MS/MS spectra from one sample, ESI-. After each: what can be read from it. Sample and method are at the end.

Scan(spectrumId="S1", parentMz=885.4859, mass=np.array([71.014,73.029,89.024,101.024,113.024,119.035,125.024,161.046,165.129,183.139,221.067,227.128,235.082,277.217,885.486]), rel_int=np.array([6.60,0.80,7.20,6.60,3.50,2.40,1.20,0.80,3.90,36.01,1.00,0.90,0.80,17.40,100.00]), ion=["C3H3O2-","","C3H5O3-","C4H5O3-","C5H5O3-","C4H7O4-","","","C11H17O-","C11H19O2-","","","","C18H29O2-","C45H73O17- (precursor)"])
Likely formula C45H74O17 ([M-H]-, ion C45H73O17-). CE 27.5.

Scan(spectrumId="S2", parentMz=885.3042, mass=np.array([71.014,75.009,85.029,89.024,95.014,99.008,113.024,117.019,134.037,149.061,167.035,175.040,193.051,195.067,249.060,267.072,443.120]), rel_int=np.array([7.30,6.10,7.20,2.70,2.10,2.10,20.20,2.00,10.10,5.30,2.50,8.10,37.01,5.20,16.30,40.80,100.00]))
By mass alone: 113.024 C5H5O3-, 85.029 C4H5O2-, 75.009 C2H3O3-, 71.014 C3H3O2-. Possible markers: 113.024 (hexuronic acid or hexose fragment). Formula: undetermined. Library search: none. CE 27.5.

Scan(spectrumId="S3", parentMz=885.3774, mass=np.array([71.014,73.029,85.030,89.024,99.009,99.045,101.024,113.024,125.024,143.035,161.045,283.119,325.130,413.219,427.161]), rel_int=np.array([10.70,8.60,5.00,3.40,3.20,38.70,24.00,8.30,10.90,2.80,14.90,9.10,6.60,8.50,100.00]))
By mass alone: 125.024 C6H5O3-, 113.024 C5H5O3-, 101.024 C4H5O3-, 99.045 C5H7O2-, 73.029 C3H5O2-, 71.014 C3H3O2-. Formula: undetermined. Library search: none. CE 27.5.

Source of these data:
Organism listed for the study: Astragalus membranaceus
MS platform: Q Exactive
Study: Reference metabolome of Astragalus membranaceus, several tissues, redundant spectra removed
